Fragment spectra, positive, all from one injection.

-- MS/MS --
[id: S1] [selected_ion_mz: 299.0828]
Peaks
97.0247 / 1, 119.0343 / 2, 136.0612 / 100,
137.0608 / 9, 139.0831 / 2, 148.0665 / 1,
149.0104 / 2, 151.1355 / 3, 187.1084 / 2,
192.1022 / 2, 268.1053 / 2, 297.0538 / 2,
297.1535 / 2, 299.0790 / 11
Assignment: Ranked ion formulas (unconfirmed): C10H16N2NaO7+ (74% of fragment height). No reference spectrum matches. Elutes at 2.2 min.

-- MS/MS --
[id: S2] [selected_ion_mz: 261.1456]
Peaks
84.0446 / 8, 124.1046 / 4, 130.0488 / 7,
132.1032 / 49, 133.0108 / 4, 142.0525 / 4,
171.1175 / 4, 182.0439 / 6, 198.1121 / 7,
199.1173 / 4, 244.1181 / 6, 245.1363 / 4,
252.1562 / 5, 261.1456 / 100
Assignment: Tentatively gamma-Glutamylleucine, CC(C)CC(NC(=O)CCC(N)C(=O)O)C(=O)O or a related isomer (C11H20N2O5, [M+H]+). Likely class: Carboxylic acids and derivatives. (p = 0.58). Elutes at 2.3 min.
Fragment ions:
84.0446 = C4H6NO+
130.0488 = C5H8NO3+
132.1032 = C6H14NO2+
198.1121 = C10H16NO3+
244.1181 = C11H18NO5+
261.1456 = C11H21N2O5+ precursor
Structure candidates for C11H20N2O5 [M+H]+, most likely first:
gamma-Glutamylleucine, CC(C)CC(NC(=O)CCC(N)C(=O)O)C(=O)O 0.45
gamma-Glu-Ile, CCC(C)C(NC(=O)CCC(N)C(=O)O)C(=O)O 0.23
2-[[(4S)-4-amino-4-carboxybutanoyl]amino]hexanoic acid, CCCCC(NC(=O)CCC(N)C(=O)O)C(=O)O 0.07
none of these 0.25

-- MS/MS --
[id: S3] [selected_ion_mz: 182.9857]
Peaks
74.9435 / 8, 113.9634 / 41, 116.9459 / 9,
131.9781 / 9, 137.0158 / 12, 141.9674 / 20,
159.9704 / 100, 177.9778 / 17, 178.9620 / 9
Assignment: Reads as inorganic or metal-containing ion. (p = 0.80). Elutes at 2.3 min.

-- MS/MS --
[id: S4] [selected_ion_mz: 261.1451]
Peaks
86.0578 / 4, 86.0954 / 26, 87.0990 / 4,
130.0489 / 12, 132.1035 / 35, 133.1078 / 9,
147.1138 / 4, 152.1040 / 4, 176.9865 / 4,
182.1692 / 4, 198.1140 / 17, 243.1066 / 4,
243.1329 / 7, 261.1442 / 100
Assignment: Composition C11H21N2O5+; not identified further. Likely class: Carboxylic acids and derivatives. (p = 1.00). Elutes at 2.3 min.
Fragment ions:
86.0954 = C5H12N+
130.0489 = C5H8NO3+
147.1138 = C6H15N2O2+
198.1140 = C10H16NO3+
243.1329 = C11H19N2O4+
261.1442 = C11H21N2O5+ precursor

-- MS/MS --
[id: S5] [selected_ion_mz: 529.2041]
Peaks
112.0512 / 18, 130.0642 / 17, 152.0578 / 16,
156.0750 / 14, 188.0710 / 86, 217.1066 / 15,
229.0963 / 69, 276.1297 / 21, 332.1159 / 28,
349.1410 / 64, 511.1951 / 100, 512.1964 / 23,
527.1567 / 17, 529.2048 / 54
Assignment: Mass differences fit H2O to 511.1951, C6H12O6 to 349.1410. Ranked ion formulas (unconfirmed): C23H33N2O12+ (81% of fragment height). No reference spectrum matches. Elutes at 2.3 min.

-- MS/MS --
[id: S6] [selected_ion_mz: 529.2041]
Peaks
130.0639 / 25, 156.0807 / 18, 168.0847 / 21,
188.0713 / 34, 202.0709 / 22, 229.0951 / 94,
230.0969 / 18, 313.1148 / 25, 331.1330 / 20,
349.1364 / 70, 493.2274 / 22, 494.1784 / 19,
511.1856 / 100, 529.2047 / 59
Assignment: Mass differences fit HCl to 493.2274. By mass alone: 156.0807 C11H10N+. Formula: undetermined. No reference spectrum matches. Elutes at 2.3 min.

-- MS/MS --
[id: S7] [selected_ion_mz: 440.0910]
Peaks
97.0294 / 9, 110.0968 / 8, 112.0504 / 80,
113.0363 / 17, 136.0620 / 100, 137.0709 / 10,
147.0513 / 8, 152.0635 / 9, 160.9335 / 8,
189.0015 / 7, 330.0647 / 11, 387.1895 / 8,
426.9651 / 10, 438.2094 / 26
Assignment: By mass alone: 110.0968 C7H12N+, 97.0294 C5H5O2+. Formula: undetermined. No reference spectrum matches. Elutes at 2.4 min.

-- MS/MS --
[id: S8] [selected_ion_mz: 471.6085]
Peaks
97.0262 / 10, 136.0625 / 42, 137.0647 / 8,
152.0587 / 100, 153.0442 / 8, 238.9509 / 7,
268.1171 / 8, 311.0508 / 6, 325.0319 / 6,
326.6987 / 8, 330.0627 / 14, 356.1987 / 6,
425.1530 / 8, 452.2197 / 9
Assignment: Formula: undetermined. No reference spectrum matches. Elutes at 2.4 min.

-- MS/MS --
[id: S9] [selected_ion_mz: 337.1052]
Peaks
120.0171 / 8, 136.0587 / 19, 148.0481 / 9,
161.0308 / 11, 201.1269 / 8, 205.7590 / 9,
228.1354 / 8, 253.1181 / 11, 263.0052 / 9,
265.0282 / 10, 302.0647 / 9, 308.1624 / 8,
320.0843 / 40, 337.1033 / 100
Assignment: Formula: undetermined. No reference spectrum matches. Elutes at 2.5 min.

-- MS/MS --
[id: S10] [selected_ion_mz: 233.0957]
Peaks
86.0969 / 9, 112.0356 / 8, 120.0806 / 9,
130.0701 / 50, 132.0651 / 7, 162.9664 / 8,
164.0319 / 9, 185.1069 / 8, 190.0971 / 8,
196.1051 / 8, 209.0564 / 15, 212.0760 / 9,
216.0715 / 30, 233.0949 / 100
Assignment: Ion formula probably C9H17N2O3S+. Elutes at 2.6 min.

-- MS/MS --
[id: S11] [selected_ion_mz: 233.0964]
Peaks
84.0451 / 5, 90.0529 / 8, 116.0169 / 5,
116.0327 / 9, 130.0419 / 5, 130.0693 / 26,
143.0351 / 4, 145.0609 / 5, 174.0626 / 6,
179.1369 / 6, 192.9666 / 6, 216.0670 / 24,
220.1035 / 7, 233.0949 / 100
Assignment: Ion formula probably C9H17N2O3S+. (p = 0.67). Elutes at 2.6 min.
Fragment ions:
84.0451 = C4H6NO+
116.0169 = C4H6NOS+
116.0327 = C4H6NO3+
130.0693 = C6H12NS+
145.0609 = C5H9N2O3+
216.0670 = C9H14NO3S+
233.0949 = C9H17N2O3S+ precursor

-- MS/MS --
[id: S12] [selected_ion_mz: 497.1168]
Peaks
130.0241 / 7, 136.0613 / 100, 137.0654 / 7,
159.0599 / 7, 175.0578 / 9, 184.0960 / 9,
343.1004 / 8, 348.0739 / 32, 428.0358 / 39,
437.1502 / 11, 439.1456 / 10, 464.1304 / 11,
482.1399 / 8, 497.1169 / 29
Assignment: Ion formula probably C18H22N6O9P+. This scan alone may not settle the call. (p = 0.72). Elutes at 2.7 min.
Fragment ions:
130.0241 = C3H4N3O3+
497.1169 = C18H22N6O9P+ precursor
Structure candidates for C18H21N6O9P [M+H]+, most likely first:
2-Amino-3-hydroxy-4-methylbenzoyl-AMP, Cc1ccc(C(=O)OP(=O)(O)OCC2OC(n3cnc4c(N)ncnc43)C(O)C2O)c(N)c1O 0.27
Cc1ncc(COP(=O)(O)OC2C(CO)OC(n3cnc4c(N)ncnc43)C2O)c(C=O)c1O 0.04
none of these 0.69

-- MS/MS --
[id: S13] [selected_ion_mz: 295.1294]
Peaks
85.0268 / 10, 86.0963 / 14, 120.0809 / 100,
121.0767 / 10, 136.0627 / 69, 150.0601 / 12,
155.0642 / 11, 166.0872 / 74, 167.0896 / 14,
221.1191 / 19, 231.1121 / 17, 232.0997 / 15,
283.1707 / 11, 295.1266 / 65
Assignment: [M+H]+ of C14H18N2O5; best candidate, uncertain: Glutamylphenylalanine, NC(CCC(=O)NC(Cc1ccccc1)C(=O)O)C(=O)O. Likely class: Carboxylic acids and derivatives. (p = 0.56). Elutes at 2.7 min.
Fragment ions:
86.0963 = C5H12N+
120.0809 = C8H10N+
121.0767 = C7H9N2+
166.0872 = C9H12NO2+
231.1121 = C13H15N2O2+
295.1266 = C14H19N2O5+ precursor
Structure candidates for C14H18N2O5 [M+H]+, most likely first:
Glutamylphenylalanine, NC(CCC(=O)NC(Cc1ccccc1)C(=O)O)C(=O)O 0.56
none of these 0.44

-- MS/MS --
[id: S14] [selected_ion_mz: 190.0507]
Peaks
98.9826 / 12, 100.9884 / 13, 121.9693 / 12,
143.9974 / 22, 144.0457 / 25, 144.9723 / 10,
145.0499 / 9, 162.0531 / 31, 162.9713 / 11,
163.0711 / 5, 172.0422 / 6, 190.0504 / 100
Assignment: Composition C10H8NO3+; not identified further. This scan alone may not settle the call. Elutes at 2.7 min.

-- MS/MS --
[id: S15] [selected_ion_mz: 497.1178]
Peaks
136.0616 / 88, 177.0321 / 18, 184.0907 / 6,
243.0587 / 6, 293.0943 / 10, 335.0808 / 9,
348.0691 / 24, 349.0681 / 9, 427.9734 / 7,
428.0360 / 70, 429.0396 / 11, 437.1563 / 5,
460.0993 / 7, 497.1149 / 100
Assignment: Ion formula probably C18H22N6O9P+. This scan alone may not settle the call. (p = 0.72). Elutes at 2.7 min.
Structure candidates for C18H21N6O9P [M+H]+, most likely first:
2-Amino-3-hydroxy-4-methylbenzoyl-AMP, Cc1ccc(C(=O)OP(=O)(O)OCC2OC(n3cnc4c(N)ncnc43)C(O)C2O)c(N)c1O 0.27
Cc1ncc(COP(=O)(O)OC2C(CO)OC(n3cnc4c(N)ncnc43)C2O)c(C=O)c1O 0.04
none of these 0.69

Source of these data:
Organism or sample type: Mus musculus
MS platform: Bruker impact HD (Q-TOF)
Time: embryonic day 17.5
Material: fetal liver
Title: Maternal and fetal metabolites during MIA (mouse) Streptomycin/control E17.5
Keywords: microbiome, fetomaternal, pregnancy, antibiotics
